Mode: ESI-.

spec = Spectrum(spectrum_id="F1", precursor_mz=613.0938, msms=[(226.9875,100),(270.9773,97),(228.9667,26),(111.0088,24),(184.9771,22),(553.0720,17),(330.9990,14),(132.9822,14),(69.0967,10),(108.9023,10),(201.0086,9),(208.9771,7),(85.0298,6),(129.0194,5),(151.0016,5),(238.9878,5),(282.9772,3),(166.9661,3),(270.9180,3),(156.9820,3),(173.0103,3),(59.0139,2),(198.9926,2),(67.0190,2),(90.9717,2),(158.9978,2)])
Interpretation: Reads as inorganic or metal-containing ion. (p = 0.80). Energy setting: 27.5.

spec = Spectrum(spectrum_id="F2", precursor_mz=613.2299, msms=[(165.0559,100,"C9H9O3-"),(150.0324,92,"C8H6O3-•"),(195.0664,66,"C10H11O4-"),(149.0246,15,"C8H5O3-"),(122.0375,14,"C7H6O2-•"),(417.1558,13,"C22H25O8-"),(59.0138,12,"C2H3O2-"),(181.0510,10,"C9H9O4-"),(166.0274,9),(180.0431,8),(387.1477,8),(61.9884,7),(93.0349,5,"C6H5O-"),(121.0296,5,"C7H5O2-"),(565.2067,5,"C31H33O10- (loss of CH4O2)"),(71.0140,5,"C3H3O2-"),(165.0190,4,"C8H5O4-"),(101.0245,3),(151.0037,3),(171.1030,3),(85.0295,2),(205.0506,2),(225.0767,2),(166.0590,2),(137.0242,2),(191.0558,2),(133.0295,2),(164.0480,2)])
Interpretation: Tentatively buddlenol C, COc1cc(C(O)C(CO)Oc2c(OC)cc(C3OCC4C(c5cc(OC)c(O)c(OC)c5)OCC34)cc2OC)ccc1O or a related isomer (C32H38O12, [M-H]-). Class: Furanoid lignans. (p = 0.52). Energy setting: 27.5.
Chance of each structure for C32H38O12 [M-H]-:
- buddlenol C, COc1cc(C(O)C(CO)Oc2c(OC)cc(C3OCC4C(c5cc(OC)c(O)c(OC)c5)OCC34)cc2OC)ccc1O, p=38%
- COc1cc(OC(CO)C(O)c2cc(OC)c(O)c(OC)c2)ccc1C1OCC2C(c3cc(OC)c(O)c(OC)c3)OCC12, p=3%
- not listed, p=59%

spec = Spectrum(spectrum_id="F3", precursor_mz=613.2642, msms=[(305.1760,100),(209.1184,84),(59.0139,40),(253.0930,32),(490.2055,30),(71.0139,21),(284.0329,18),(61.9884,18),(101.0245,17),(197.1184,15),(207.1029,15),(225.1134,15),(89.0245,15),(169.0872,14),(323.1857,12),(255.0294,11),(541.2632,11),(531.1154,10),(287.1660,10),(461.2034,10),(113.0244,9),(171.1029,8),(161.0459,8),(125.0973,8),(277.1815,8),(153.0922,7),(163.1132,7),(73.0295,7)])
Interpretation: Small ions: 171.1029 C9H15O3-, 163.1132 C11H15O-, 161.0459 C6H9O5-, 125.0973 C8H13O-, 113.0244 C5H5O3-, 101.0245 C4H5O3-, 89.0245 C3H5O3-, 73.0295 C3H5O2-, 71.0139 C3H3O2-, 59.0139 C2H3O2-. Ranked ion formulas (unconfirmed): C27H42N4O10P- (97% of fragment height). Energy setting: 27.5.

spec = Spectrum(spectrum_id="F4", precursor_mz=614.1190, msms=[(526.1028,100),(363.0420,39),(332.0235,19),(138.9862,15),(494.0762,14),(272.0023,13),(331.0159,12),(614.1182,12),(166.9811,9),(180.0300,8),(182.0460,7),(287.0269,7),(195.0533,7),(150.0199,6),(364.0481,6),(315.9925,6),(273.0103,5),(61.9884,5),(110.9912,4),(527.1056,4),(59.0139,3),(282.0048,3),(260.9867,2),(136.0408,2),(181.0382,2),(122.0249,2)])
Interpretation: Ranked ion formulas (unconfirmed): C25H28NO15S- (100% of fragment height). Top candidate: [M-H]- of C25H29NO15S. Under C25H28NO15S-: main product ions: 526.1028 C22H24NO12S-, 494.0762 C21H20NO11S-, 363.0420 C9H15O15-, 332.0235 C15H10NO6S-, 331.0159 C8H11O14-, 287.0269 C7H11O12-, 273.0103 C6H9O12-, 182.0460 C8H8NO4-, 180.0300 C8H6NO4-, 150.0199 C7H4NO3-, 110.9912 C5H3OS-. Energy setting: 27.5.

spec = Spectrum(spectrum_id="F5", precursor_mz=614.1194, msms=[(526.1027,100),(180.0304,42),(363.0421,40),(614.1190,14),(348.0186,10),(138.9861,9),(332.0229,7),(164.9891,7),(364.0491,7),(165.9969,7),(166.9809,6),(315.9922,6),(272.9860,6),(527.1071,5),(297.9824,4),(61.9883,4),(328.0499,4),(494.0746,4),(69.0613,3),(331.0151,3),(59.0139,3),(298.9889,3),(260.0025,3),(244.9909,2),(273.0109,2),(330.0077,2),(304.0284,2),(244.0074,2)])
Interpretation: Ranked ion formulas (unconfirmed): C25H28NO15S- (97% of fragment height). Top candidate: [M-H]- of C25H29NO15S. Under C25H28NO15S-: peaks explained: 526.1027 C22H24NO12S-, 364.0491 C16H14NO7S-, 363.0421 C9H15O15-, 348.0186 C15H10NO7S-, 332.0229 C15H10NO6S-, 180.0304 C8H6NO4-, 165.9969 C7H4NO2S-. Energy setting: 27.5.

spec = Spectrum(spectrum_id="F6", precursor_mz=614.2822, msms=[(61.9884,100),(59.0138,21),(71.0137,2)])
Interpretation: Small ions: 59.0138 C2H3O2-. Ranked ion formulas (unconfirmed): C29H44NO13- (84% of fragment height). Energy setting: 27.5.

spec = Spectrum(spectrum_id="F7", precursor_mz=615.1359, msms=[(255.0300,100),(284.0328,87,"C15H8O6-•"),(227.0352,70,"C13H7O4-"),(615.1360,39,"C29H27O15- (precursor)"),(283.0250,28),(453.0835,24,"C23H17O10-"),(285.0401,20,"C15H9O6-"),(555.1147,9,"C27H23O13- (loss of C2H4O2)"),(256.0356,8),(513.1049,5,"C25H21O12-"),(183.0453,5,"C12H7O2-"),(59.0139,4,"C2H3O2-"),(471.0953,4),(211.0403,4),(228.0387,2)])
Interpretation: Tentatively CC(=O)OCC1OC(Oc2c(-c3ccc(O)cc3)oc3cc(O)cc(O)c3c2=O)C(OC(C)=O)C(OC(C)=O)C1OC(C)=O or a related isomer (C29H28O15, [M-H]-). Class: Flavonoids. (p = 0.64). Energy setting: 27.5.
Chance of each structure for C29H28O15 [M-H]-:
- CC(=O)OCC1OC(Oc2c(-c3ccc(O)cc3)oc3cc(O)cc(O)c3c2=O)C(OC(C)=O)C(OC(C)=O)C1OC(C)=O, p=64%
- not listed, p=36%

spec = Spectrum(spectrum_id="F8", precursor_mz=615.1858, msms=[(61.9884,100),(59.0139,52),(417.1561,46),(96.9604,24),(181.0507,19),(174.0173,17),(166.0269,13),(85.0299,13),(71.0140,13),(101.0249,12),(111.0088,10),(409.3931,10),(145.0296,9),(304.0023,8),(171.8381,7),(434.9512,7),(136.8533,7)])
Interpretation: Small ions: 111.0088 C5H3O3-, 101.0249 C4H5O3-, 85.0299 C4H5O2-, 71.0140 C3H3O2-, 59.0139 C2H3O2-. Energy setting: 27.5.

spec = Spectrum(spectrum_id="F9", precursor_mz=615.2792, msms=[(579.3026,100,"C27H47O13- (loss of HCl)"),(615.2791,43,"C27H48ClO13- (precursor)"),(59.0139,24,"C2H3O2-"),(71.0139,15,"C3H3O2-"),(89.0247,11,"C3H5O3-"),(101.0246,11,"C4H5O3-"),(61.9883,10),(113.0244,9,"C5H5O3-"),(111.0088,9,"C5H3O3-"),(119.0350,5,"C4H7O4-"),(161.0459,5,"C6H9O5-"),(580.3086,4),(103.0403,4,"C4H7O3-"),(179.0561,4,"C6H11O6-"),(417.2481,4,"C21H37O8-"),(85.0294,4),(134.0381,3),(193.0509,3),(515.5664,3),(191.0565,2),(160.0407,2),(253.0508,2),(73.0296,2)])
Interpretation: Best ion formula, uncertain: C27H48ClO13-. (p = 0.65). Energy setting: 27.5.
Chance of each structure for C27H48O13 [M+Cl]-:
- CC(C)C1CCC2(C)C(CCC2(O)COC2OC(CO)C(O)C(O)C2O)C1COC1OC(CO)C(O)C(O)C1O, p=10%
- not listed, p=90%

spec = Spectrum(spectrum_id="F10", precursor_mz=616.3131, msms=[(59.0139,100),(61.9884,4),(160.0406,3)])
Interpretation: Small ions: 59.0139 C2H3O2-. Ranked ion formulas (unconfirmed): C33H46NO10- (93% of fragment height). Top candidate: [M-H]- of C33H47NO10. Energy setting: 27.5.

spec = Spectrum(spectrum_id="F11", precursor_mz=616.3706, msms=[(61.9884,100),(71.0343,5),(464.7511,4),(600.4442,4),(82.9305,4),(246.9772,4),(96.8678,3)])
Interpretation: Ranked ion formulas (unconfirmed): C31H54NO11- (45% of fragment height). Energy setting: 27.5.

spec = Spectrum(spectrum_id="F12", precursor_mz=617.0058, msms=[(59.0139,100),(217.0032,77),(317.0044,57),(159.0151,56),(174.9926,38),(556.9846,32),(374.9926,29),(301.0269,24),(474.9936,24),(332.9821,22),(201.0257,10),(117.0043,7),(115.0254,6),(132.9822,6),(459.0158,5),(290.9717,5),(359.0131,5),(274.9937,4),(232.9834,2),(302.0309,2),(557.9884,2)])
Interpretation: Mass differences fit C2H4O2 to 556.9846. Small ions: 59.0139 C2H3O2-. Energy setting: 27.5.

spec = Spectrum(spectrum_id="F13", precursor_mz=617.2094, msms=[(59.0138,100,"C2H3O2-"),(121.0295,70,"C7H5O2-"),(71.0138,20,"C3H3O2-"),(96.9601,18),(191.0565,18,"C7H11O6-"),(61.9884,15),(101.0248,15,"C4H5O3-"),(89.0246,12,"C3H5O3-"),(327.0887,11,"C18H15O6-"),(85.0298,10,"C4H5O2-"),(481.1742,10,"C23H29O11-"),(152.0112,10,"C7H4O4-•"),(424.4052,10),(175.0397,10,"C10H7O3-"),(175.8330,8)])
Interpretation: Best ion formula, uncertain: C27H37O16-. (p = 0.54). Energy setting: 27.5.

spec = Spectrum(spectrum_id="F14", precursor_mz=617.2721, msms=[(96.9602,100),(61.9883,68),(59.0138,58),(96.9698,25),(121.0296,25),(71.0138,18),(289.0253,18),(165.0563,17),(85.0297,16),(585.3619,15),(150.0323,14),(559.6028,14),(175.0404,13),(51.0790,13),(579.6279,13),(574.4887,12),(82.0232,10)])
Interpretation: Small ions: 85.0297 C4H5O2-, 71.0138 C3H3O2-, 59.0138 C2H3O2-. Ranked ion formulas (unconfirmed): C32H45N2O6S2- (67% of fragment height). Energy setting: 27.5.

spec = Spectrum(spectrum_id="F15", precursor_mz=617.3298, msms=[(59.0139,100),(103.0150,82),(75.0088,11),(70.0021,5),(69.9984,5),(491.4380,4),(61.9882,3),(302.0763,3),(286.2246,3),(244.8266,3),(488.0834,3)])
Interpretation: Small ions: 75.0088 C2H3O3-, 59.0139 C2H3O2-. Ranked ion formulas (unconfirmed): C29H49N2O12- (69% of fragment height). Energy setting: 27.5.

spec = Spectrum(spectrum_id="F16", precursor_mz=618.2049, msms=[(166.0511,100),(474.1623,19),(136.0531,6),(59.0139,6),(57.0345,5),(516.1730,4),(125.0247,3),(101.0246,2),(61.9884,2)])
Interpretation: Ranked ion formulas (unconfirmed): C26H36NO16- (96% of fragment height). Under C26H36NO16-: peaks explained: 516.1730 C22H30NO13-, 474.1623 C20H28NO12-, 166.0511 C8H8NO3-, 59.0139 C2H3O2-, 57.0345 C3H5O-. Energy setting: 27.5.

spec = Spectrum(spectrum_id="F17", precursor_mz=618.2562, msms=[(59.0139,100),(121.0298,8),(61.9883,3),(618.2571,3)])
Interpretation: Ranked ion formulas (unconfirmed): C31H40NO12- (100% of fragment height). Top candidate: [M-H]- of C31H41NO12. Under C31H40NO12-: fragments: 121.0298 C7H5O2-, 59.0139 C2H3O2-. Energy setting: 27.5.

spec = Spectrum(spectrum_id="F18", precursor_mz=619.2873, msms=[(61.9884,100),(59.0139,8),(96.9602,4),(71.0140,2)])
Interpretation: Ranked ion formulas (unconfirmed): C32H47N2O6S2- (90% of fragment height). Under C32H47N2O6S2-: assigned ions: 96.9602 HO4S-, 59.0139 C2H3O2-. Energy setting: 27.5.

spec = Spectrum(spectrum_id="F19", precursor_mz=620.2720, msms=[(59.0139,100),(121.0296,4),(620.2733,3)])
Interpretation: Ranked ion formulas (unconfirmed): C31H42NO12- (93% of fragment height); C28H46NO12S- (100% of fragment height). Top candidate: [M-H]- of C31H43NO12. Under C31H42NO12-: assigned ions: 121.0296 C7H5O2-, 59.0139 C2H3O2-. Energy setting: 27.5.

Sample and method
Organism listed for the study: Aconitum carmichaelii
MS platform: Q Exactive
Title: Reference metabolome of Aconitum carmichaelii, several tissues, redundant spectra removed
